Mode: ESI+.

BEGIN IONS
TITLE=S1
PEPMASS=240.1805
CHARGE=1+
57.0706 82 C4H9+
73.0286 248 C3H5O2+
81.0701 90 C6H9+
84.9597 78
85.9314 55
89.0600 999 C4H9O2+
95.0490 84 C6H7O+
95.0856 95 C7H11+
99.0443 94 C5H7O2+
107.0852 78 C8H11+
119.0853 72 C9H11+
120.8799 63
133.0860 320
194.9438 321
195.1223 445 C8H19O5+
217.9598 124
END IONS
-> Likely 3,6,9,12-Tetraoxatetradecan-1-ol, CCOCCOCCOCCOCCO (C10H22O5, [M+NH4]+). Eluted at 1.2 min.
Candidates for C10H22O5 [M+NH4]+, with the chance of each: 3,6,9,12-Tetraoxatetradecan-1-ol, CCOCCOCCOCCOCCO: 0.71 | something else: 0.29

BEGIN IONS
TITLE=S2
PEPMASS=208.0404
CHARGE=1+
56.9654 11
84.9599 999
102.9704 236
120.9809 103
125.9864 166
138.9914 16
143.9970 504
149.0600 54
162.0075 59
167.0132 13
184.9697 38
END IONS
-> Likely calcium adduct ion: CaC7H10N3O2+. Eluted at 1.7 min.

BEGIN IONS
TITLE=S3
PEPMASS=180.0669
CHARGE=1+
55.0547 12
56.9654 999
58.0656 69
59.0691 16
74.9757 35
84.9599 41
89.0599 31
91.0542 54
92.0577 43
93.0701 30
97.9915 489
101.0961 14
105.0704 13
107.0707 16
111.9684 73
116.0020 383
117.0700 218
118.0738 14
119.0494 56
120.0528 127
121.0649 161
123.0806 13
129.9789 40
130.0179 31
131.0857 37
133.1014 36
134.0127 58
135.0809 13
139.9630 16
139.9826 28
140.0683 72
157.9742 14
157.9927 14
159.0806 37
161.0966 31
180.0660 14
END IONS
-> Likely calcium adduct ion: CaC6H15NONa+. Eluted at 2.5 min.

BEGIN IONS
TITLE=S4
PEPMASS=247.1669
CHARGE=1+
51.0700 19
52.9375 20
64.0461 22
86.0289 25
93.0699 22
105.0700 24
106.0977 22
123.0604 28
124.0872 999 C6H10N3+
165.1139 27
169.7973 23
182.9565 40
200.9653 26
205.1314 116 C10H15N5+•
208.2342 23
224.9270 29
228.1972 35
END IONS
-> Ion formula probably C12H19N6+. A better scan would help confirm this. Eluted at 2.9 min.

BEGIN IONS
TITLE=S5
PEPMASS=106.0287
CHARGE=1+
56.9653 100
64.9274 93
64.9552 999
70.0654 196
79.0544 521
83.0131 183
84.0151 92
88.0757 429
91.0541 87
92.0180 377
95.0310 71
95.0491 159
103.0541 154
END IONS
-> No confident match or formula. Eluted at 3.1 min.

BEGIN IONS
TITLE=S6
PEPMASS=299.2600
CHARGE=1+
55.0185 78 C3H3O+
55.0551 62 C4H7+
57.0704 269 C4H9+
67.0548 96 C5H7+
69.0703 130 C5H9+
71.0859 225 C5H11+
81.0701 144 C6H9+
83.0859 86 C6H11+
89.0598 273
91.0543 318 C7H7+
95.0856 275 C7H11+
97.1010 72 C7H13+
105.0336 364
105.0698 87 C8H9+
109.1010 88 C8H13+
117.0699 142 C9H9+
119.0856 122 C9H11+
131.0856 79 C10H11+
133.0651 999
133.0862 86
133.1011 62 C10H13+
134.0674 54
151.0758 258
163.0762 69
177.8866 66
234.9304 96
END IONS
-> Ion C18H35O3+, likely [M+H]+ of C18H34O3; structure open. Eluted at 3.6 min.

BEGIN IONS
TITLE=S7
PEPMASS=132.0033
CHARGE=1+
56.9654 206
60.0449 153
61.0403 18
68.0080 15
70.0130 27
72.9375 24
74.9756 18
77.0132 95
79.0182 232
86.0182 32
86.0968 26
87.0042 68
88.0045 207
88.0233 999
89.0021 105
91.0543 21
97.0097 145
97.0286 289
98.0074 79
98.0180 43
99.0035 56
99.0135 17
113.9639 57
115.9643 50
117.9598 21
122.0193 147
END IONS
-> No confident match or formula. Eluted at 3.8 min.

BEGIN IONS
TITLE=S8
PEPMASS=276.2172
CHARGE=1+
50.9716 43
84.9600 130
89.0598 831
105.0705 65 C8H9+
133.0858 230
146.8280 51
151.0966 999 C6H15O4+
204.1370 55
212.9458 299
230.9575 374
END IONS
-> Ion formula probably C14H30NO4+. Eluted at 4.1 min.
Candidates for C14H26O4 [M+NH4]+, with the chance of each: 2-[2-(2-octa-2,7-dienoxyethoxy)ethoxy]ethanol, C=CCCCC=CCOCCOCCOCCO: 0.17 | something else: 0.83

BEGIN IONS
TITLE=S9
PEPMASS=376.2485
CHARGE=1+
76.0399 40 C2H6NO2+
91.0544 307 C7H7+
117.0700 770 C9H9+
119.0856 328 C9H11+
121.0655 57 C8H9O+
128.0157 49
131.0858 999 C10H11+
132.0888 66
133.0654 233 C9H9O+
163.8331 49
165.0914 59 C10H13O2+
175.1122 104 C12H15O+
END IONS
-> Ion formula probably C20H35NNaO4+. This ion alone may not settle the call. Eluted at 4.3 min.

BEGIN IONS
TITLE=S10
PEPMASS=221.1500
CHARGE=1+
57.0704 999 C4H9+
58.0656 140
81.0701 45 C6H9+
90.9768 246
91.0542 156 C7H7+
95.0857 65 C7H11+
111.9683 80
117.0700 40
119.0493 164
119.0858 33
129.9795 44
133.0806 38
137.0602 52
137.0961 52 C9H13O+
139.9637 46
157.9739 144
161.0963 68
165.0907 180
166.0716 36
178.1227 164
189.1279 45
221.1540 142 C12H22NaO2+ (precursor)
END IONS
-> Ion formula probably C12H22NaO2+. This spectrum alone may not be enough to confirm it. Eluted at 5.2 min.

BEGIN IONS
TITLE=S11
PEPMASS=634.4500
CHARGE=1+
57.0704 204 C4H9+
71.0859 343 C5H11+
85.1013 213 C6H13+
87.0442 232 C4H7O2+
89.0598 999 C4H9O2+
121.0650 241 C8H9O+
131.0712 60 C6H11O3+
133.0859 536 C6H13O3+
147.0814 49 C10H11O+
165.0912 65 C10H13O2+
177.1124 128 C8H17O4+
189.8206 52
242.2825 451
247.2052 244 C17H27O+
291.2323 235 C19H31O2+
414.7484 61
472.8109 60
END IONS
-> [M+NH4]+ of C33H60O10; best candidate, uncertain: Nonoxynol-9, CCCCCCCCCc1ccc(OCCOCCOCCOCCOCCOCCOCCOCCOCCO)cc1. Eluted at 5.4 min.
Candidates for C33H60O10 [M+NH4]+, with the chance of each: Nonoxynol-9, CCCCCCCCCc1ccc(OCCOCCOCCOCCOCCOCCOCCOCCOCCO)cc1: 0.52 | CCCCCCC(C)(C)c1ccc(OCCOCCOCCOCCOCCOCCOCCOCCOCCO)cc1: 0.08 | CCC(C)CC(C)(CC)c1ccc(OCCOCCOCCOCCOCCOCCOCCOCCOCCO)cc1: 0.06 | CCC(C)CCC(CC)c1ccc(OCCOCCOCCOCCOCCOCCOCCOCCOCCO)cc1: 0.06 | something else: 0.28

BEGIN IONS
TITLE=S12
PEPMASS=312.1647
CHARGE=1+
57.0703 61 C4H9+
68.0338 26
69.0704 29
71.0860 47 C5H11+
73.0288 999 C3H5O2+
81.0705 37
89.0599 453 C4H9O2+
107.0854 46 C8H11+
125.0965 32
133.0856 318 C6H13O3+
177.1120 44 C8H17O4+
184.8116 33
195.1224 37
239.1493 437 C10H23O6+
267.1433 76 C11H23O7+
270.2797 178
END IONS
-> Ion C12H26NO8+, likely [M+NH4]+ of C12H22O8; structure open. Likely class: Carboxylic acids and derivatives. Eluted at 6.1 min.
Candidates for C12H22O8 [M+NH4]+, with the chance of each: O=COCCOCCOCCOCCOCCOC=O (in silico): 0.18 | something else: 0.82

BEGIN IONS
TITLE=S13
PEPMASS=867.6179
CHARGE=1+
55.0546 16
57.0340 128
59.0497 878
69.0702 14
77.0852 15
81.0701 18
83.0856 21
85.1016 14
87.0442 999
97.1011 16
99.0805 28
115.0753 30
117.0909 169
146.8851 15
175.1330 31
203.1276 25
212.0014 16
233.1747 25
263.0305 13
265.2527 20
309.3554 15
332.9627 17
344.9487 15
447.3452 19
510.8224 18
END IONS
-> Low-mass fragments fit 87.0442 C4H7O2+, 59.0497 C3H7O+, 57.0340 C3H5O+. Eluted at 6.6 min.

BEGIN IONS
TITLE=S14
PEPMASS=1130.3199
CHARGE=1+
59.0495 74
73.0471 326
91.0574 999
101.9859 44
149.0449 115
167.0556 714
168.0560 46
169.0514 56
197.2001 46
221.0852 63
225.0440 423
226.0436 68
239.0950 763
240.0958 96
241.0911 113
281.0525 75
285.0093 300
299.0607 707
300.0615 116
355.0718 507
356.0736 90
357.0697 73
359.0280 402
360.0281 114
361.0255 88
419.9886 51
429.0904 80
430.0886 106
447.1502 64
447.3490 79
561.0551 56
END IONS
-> Likely siloxane background ion. Eluted at 6.6 min.

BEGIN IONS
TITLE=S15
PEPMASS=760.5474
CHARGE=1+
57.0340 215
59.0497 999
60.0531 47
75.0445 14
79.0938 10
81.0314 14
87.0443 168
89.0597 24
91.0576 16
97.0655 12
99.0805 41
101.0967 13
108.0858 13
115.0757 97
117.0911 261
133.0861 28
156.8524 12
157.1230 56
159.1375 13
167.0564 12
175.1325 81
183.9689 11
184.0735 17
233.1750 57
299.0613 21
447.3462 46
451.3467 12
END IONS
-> Low-mass fragments fit 157.1230 C9H17O2+, 115.0757 C6H11O2+, 87.0443 C4H7O2+, 59.0497 C3H7O+, 57.0340 C3H5O+. Eluted at 7.0 min.

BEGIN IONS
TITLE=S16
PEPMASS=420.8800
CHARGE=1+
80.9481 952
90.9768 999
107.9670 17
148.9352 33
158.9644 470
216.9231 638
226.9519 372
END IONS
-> Likely inorganic or metal-containing ion. Eluted at 7.7 min.

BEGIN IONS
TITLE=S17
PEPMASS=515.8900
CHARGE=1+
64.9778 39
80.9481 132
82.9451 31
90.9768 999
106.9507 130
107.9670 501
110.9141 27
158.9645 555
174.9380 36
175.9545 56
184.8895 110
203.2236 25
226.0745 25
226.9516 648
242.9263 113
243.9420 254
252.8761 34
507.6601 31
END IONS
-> Likely inorganic or metal-containing ion. Eluted at 7.7 min.

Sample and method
Sample origin: Homo sapiens
Acquired on: Q Exactive
Preparation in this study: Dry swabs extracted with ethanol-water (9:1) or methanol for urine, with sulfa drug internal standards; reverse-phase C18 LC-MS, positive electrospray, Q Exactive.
Study design: Metabolomics of human urine, feces and swabs of skin, oral, nasal, anal and vaginal sites from women living along an urbanization gradient, from jungle villages to the city. The design compares rural and urban living within each body site.
Run type: standard
Method: C18 positive ESI, Q Exactive
Material: standard mix of compounds
Project: Amerindians UrbanizationGradient
MassIVE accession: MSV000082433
